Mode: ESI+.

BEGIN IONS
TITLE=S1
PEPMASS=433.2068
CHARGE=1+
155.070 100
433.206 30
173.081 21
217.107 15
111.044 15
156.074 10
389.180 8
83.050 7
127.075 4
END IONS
Fragment formulas: 389.180 C18H29O9+, 217.107 C10H17O5+, 111.044 C6H7O2+, 83.050 C5H7O+. Tentatively 1,4,7,14,17,20-hexaoxacyclohexacosane-8,13,21,26-tetrone, O=C1CCCCC(=O)OCCOCCOC(=O)CCCCC(=O)OCCOCCO1 (C20H32O10, [M+H]+). Likely class: Carboxylic acids and derivatives. Estimated probability 0.67. RT 1.9 min.
Chance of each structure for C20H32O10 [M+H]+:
  1,4,7,14,17,20-hexaoxacyclohexacosane-8,13,21,26-tetrone, O=C1CCCCC(=O)OCCOCCOC(=O)CCCCC(=O)OCCOCCO1 (0.67)
  none of these (0.33)

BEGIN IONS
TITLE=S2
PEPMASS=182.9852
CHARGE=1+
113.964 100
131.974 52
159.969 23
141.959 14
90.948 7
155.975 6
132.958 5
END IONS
Reads as inorganic or metal-containing ion. Estimated probability 0.80. RT 2.0 min.

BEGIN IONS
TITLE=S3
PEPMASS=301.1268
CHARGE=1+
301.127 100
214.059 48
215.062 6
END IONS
C13H18N4NaO3+; most likely C13H18N4O3 as [M+Na]+. No structure assigned. Another ion of the same compound would help confirm this. Estimated probability 0.80. RT 2.0 min.

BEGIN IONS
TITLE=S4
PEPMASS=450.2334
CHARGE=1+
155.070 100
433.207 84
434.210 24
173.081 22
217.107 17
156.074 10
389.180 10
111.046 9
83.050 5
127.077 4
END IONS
Losses from the precursor: NH3 to 433.207. Peaks explained: 433.207 C20H33O10+, 389.180 C18H29O9+, 217.107 C10H17O5+, 111.046 C6H7O2+. Likely 1,4,7,14,17,20-hexaoxacyclohexacosane-8,13,21,26-tetrone, O=C1CCCCC(=O)OCCOCCOC(=O)CCCCC(=O)OCCOCCO1 (C20H32O10, [M+NH4]+). Likely class: Carboxylic acids and derivatives. Estimated probability 0.74. RT 2.0 min.
Chance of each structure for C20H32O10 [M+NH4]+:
  1,4,7,14,17,20-hexaoxacyclohexacosane-8,13,21,26-tetrone, O=C1CCCCC(=O)OCCOCCOC(=O)CCCCC(=O)OCCOCCO1 (0.74)
  none of these (0.26)

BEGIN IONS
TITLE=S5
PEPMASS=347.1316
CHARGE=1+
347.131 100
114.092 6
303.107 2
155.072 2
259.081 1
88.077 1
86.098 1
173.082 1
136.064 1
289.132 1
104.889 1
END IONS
Low-mass fragments fit 88.077 C4H10NO+, 86.098 C5H12N+. Often a marker: 86.098 (leucine or isoleucine immonium); isomers are possible. Formula: undetermined. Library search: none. RT 2.0 min.

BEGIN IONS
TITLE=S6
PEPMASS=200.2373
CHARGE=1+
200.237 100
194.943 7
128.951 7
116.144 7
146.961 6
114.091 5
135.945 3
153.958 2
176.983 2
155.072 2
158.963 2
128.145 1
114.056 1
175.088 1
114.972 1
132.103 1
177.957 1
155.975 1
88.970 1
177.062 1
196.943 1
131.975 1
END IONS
Best ion formula, uncertain: C13H30N+. A better scan would help confirm this. RT 2.0 min.

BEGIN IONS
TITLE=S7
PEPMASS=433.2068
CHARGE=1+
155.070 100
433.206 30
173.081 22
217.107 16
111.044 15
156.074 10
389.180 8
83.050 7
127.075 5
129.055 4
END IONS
Fragments: 389.180 C18H29O9+, 217.107 C10H17O5+, 111.044 C6H7O2+. Tentatively 1,4,7,14,17,20-hexaoxacyclohexacosane-8,13,21,26-tetrone, O=C1CCCCC(=O)OCCOCCOC(=O)CCCCC(=O)OCCOCCO1 (C20H32O10, [M+H]+). Likely class: Carboxylic acids and derivatives. Estimated probability 0.67. RT 2.0 min.
Chance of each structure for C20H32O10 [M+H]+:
  1,4,7,14,17,20-hexaoxacyclohexacosane-8,13,21,26-tetrone, O=C1CCCCC(=O)OCCOCCOC(=O)CCCCC(=O)OCCOCCO1 (0.67)
  none of these (0.33)

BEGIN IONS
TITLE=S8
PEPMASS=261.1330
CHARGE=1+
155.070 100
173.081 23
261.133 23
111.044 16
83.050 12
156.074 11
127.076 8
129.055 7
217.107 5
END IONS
Probably not a sample metabolite as such: magnesium adduct ion, MgC12H19N3O2+. Estimated probability 0.65. RT 2.1 min.

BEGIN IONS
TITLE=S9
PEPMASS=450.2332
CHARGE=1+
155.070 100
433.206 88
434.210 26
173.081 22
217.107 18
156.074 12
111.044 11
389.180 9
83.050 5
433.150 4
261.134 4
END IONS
Losses from the precursor: NH3 to 433.206. Likely 1,4,7,14,17,20-hexaoxacyclohexacosane-8,13,21,26-tetrone, O=C1CCCCC(=O)OCCOCCOC(=O)CCCCC(=O)OCCOCCO1 (C20H32O10, [M+NH4]+). Likely class: Carboxylic acids and derivatives. Estimated probability 0.74. RT 2.1 min.
Chance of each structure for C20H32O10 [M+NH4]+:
  1,4,7,14,17,20-hexaoxacyclohexacosane-8,13,21,26-tetrone, O=C1CCCCC(=O)OCCOCCOC(=O)CCCCC(=O)OCCOCCO1 (0.74)
  none of these (0.26)

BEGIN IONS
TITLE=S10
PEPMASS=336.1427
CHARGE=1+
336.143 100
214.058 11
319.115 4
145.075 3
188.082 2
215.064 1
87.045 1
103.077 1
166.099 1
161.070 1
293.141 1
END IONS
Losses from the precursor: NH3 to 319.115. Fragments: 319.115 C16H16N4NaO2+, 214.058 C9H9N3NaO2+, 103.077 C5H11O2+, 87.045 C4H7O2+. C16H19N5NaO2+; most likely C16H19N5O2 as [M+Na]+. No structure assigned. Estimated probability 0.86. RT 2.1 min.

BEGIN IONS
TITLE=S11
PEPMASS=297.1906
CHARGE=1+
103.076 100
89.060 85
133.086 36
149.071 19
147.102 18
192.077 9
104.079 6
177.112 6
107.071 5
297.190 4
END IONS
Fragment formulas: 177.112 C8H17O4+, 147.102 C7H15O3+, 103.076 C5H11O2+, 89.060 C4H9O2+. [M+H]+ of C13H28O7; a weak lead is hexaethylene glycol monomethyl ether, COCCOCCOCCOCCOCCOCCO or something close to it. Likely class: Organooxygen compounds. Estimated probability 0.52. RT 2.1 min.
Chance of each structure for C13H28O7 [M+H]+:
  hexaethylene glycol monomethyl ether, COCCOCCOCCOCCOCCOCCO (0.45)
  none of these (0.55)

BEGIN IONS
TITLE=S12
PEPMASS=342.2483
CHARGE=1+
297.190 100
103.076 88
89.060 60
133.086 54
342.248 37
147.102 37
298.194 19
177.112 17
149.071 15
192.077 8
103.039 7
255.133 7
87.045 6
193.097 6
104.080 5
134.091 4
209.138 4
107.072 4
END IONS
Losses from the precursor: C2H7N to 297.190. C15H36NO7+; most likely C15H32O7 as [M+NH4]+. No structure assigned. A better scan would help confirm this. Estimated probability 0.76. RT 2.1 min.

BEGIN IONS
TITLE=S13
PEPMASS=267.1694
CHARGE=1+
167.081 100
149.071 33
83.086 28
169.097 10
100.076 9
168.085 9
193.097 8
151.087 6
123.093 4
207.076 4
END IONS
Fragments: 167.081 C8H11N2O2+, 149.071 C8H9N2O+. Best ion formula, uncertain: C14H23N2O3+. Estimated probability 0.86. RT 2.1 min.

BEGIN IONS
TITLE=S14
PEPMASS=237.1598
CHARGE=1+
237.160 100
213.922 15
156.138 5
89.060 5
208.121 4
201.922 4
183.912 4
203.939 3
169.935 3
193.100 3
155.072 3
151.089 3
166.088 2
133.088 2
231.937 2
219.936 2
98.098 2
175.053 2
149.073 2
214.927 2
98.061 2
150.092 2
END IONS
Best ion formula, uncertain: C13H21N2O2+. A better scan would help confirm this. RT 2.1 min.

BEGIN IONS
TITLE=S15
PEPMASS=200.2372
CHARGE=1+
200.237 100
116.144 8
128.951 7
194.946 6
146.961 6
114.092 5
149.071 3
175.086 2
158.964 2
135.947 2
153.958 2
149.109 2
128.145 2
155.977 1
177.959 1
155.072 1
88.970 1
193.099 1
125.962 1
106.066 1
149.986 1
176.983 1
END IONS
Best ion formula, uncertain: C13H30N+. A better scan would help confirm this. RT 2.1 min.

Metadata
Organism or sample type: Homo sapiens
Mass spectrometer: Q Exactive
Study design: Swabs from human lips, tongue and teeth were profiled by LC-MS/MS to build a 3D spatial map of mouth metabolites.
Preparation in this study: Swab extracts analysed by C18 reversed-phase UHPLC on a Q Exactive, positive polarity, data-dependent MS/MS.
Material: mouth swab
Method: C18 RP-UHPLC, Q Exactive, positive mode
Dataset: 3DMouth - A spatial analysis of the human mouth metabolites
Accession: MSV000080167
